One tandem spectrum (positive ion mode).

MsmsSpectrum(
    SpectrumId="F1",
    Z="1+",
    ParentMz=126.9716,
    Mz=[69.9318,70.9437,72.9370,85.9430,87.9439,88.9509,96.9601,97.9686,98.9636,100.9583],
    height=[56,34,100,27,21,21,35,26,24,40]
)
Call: Reads as inorganic or metal-containing ion. Estimated probability 0.80. Retention time: 23.5 min.

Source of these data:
Organism: Homo sapiens
Instrument: 6540 Q-TOF LC/MS
Treatment: IL-12/IL-18 plus anti-CD3/CD28
Time: 16 h
Material: MAIT cells (CD161+ TCR Va7.2+), intracellular extract
Dataset: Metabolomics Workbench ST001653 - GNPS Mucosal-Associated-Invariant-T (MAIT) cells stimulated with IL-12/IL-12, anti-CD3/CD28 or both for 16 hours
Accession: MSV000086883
